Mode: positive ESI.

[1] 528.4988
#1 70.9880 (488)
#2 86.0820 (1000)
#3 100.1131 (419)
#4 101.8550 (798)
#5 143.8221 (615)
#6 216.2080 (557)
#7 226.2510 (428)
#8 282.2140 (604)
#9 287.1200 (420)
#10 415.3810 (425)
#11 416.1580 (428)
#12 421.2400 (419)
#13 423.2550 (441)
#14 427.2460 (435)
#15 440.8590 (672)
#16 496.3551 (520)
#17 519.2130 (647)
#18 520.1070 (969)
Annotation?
Tentative composition C32H66NO4+. Some main peaks are unassigned, so the spectrum may be mixed. Retention 57.5 min.

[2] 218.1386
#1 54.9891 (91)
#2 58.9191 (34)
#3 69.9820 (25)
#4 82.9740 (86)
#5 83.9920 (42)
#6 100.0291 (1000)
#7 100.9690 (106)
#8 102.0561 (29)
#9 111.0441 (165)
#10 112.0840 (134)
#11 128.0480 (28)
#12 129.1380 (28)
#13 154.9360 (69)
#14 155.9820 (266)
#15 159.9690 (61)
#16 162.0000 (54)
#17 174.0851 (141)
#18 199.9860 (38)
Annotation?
Tentative composition C10H20NO4+. Some main peaks are unassigned, so the spectrum may be mixed. Retention 57.5 min.

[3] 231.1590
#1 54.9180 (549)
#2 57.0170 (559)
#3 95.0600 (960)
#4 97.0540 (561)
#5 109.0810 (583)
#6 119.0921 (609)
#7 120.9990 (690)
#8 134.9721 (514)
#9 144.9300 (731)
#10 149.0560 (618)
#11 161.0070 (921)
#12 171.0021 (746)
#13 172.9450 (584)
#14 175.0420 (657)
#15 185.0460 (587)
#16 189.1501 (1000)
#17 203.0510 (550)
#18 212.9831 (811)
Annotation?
No confident match or formula. Retention 57.6 min.

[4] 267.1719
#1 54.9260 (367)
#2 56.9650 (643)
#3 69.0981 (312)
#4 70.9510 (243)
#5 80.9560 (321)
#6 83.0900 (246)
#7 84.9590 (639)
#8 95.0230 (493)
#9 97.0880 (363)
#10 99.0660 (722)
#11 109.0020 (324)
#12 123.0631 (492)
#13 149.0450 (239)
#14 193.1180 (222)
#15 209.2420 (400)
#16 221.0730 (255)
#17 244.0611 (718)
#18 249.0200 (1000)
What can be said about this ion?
No confident match or formula. Retention 57.6 min.

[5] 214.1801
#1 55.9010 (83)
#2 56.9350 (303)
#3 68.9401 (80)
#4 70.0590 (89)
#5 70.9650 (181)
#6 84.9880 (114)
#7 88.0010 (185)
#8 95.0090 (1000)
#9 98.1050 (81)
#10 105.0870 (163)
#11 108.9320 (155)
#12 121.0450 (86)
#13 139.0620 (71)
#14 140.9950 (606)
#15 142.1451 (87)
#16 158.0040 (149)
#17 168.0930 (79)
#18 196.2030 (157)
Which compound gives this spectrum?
Tentative composition C12H24NO2+. Some main peaks are unassigned, so the spectrum may be mixed. Retention 57.6 min.

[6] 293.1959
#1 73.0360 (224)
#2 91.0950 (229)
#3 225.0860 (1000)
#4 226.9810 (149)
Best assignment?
Tentative composition C14H29O6+. Some main peaks are unassigned, so the spectrum may be mixed. Retention 57.6 min.

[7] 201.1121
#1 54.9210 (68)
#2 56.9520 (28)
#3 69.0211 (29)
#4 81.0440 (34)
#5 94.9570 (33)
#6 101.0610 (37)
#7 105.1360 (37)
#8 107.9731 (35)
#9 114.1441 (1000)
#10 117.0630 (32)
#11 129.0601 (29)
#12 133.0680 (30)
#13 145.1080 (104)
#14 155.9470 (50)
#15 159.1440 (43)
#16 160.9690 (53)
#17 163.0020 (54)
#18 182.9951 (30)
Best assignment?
Tentative composition C10H17O4+. This ion alone may not settle the call. Some main peaks are unassigned, so the spectrum may be mixed. Retention 57.6 min.

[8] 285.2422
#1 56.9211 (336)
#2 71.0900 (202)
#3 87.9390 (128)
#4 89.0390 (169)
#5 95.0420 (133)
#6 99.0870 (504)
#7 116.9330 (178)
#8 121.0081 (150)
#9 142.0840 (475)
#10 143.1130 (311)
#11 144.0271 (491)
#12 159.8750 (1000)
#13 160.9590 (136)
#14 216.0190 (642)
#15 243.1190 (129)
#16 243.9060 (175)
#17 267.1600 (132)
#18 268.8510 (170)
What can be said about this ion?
Tentative composition C17H33O3+. Some main peaks are unassigned, so the spectrum may be mixed. Retention 57.6 min.

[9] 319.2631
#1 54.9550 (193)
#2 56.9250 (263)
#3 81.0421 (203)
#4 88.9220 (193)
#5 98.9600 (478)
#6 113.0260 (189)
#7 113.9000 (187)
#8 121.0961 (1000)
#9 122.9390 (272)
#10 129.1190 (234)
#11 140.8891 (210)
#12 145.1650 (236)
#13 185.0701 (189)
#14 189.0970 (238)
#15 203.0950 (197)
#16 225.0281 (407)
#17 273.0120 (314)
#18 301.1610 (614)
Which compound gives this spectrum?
Tentative composition C21H35O2+. Some main peaks are unassigned, so the spectrum may be mixed. Retention 57.6 min.

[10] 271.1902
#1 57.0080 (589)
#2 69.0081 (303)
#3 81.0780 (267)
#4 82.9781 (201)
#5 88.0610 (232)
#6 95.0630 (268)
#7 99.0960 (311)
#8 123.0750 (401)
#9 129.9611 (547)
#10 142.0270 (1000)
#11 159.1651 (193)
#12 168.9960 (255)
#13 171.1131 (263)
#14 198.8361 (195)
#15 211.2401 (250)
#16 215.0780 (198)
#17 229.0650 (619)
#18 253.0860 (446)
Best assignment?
No confident match or formula. Retention 57.6 min.

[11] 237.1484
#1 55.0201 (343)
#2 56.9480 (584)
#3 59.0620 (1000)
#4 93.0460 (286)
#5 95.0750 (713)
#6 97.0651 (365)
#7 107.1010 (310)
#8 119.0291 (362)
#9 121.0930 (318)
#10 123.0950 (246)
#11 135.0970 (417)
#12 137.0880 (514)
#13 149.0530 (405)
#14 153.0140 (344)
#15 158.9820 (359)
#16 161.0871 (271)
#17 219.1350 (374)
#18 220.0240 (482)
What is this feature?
Tentative composition C14H21O3+. Some main peaks are unassigned, so the spectrum may be mixed. Retention 57.6 min.

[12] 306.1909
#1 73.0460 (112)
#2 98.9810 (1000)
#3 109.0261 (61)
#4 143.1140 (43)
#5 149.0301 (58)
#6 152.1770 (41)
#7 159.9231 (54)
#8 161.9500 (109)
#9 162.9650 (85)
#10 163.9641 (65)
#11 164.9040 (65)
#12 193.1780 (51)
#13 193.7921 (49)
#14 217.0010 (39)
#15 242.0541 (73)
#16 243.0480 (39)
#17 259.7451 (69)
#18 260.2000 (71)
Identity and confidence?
Tentative composition C14H28NO6+. This scan alone may not settle the call. Some main peaks are unassigned, so the spectrum may be mixed. Retention 57.6 min.

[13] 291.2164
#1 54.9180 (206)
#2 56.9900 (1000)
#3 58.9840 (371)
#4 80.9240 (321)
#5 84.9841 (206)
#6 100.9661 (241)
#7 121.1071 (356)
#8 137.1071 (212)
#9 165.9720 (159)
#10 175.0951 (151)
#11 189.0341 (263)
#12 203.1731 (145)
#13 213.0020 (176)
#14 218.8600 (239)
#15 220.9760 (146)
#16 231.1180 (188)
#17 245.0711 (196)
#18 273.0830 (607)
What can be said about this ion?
Not annotated. Retention 57.6 min.

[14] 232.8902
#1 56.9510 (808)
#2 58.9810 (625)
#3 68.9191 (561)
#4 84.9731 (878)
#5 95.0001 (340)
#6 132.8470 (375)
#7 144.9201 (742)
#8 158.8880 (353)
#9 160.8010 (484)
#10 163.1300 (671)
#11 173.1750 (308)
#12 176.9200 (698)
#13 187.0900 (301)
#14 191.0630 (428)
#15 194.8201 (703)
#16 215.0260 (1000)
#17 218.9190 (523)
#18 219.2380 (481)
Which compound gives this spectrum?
Not annotated. Retention 57.6 min.

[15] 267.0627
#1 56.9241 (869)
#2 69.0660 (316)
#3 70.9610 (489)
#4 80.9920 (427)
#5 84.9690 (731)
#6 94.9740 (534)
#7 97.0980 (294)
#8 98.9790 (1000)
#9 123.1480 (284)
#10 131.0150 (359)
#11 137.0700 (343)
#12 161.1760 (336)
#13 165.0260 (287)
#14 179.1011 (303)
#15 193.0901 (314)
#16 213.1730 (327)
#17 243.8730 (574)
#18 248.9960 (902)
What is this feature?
No confident match or formula. Retention 57.6 min.

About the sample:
Species: Homo sapiens
Mass spectrometer: Orbitrap Eclipse
Method: MS/MS in quadrupole linear ion trap
Material: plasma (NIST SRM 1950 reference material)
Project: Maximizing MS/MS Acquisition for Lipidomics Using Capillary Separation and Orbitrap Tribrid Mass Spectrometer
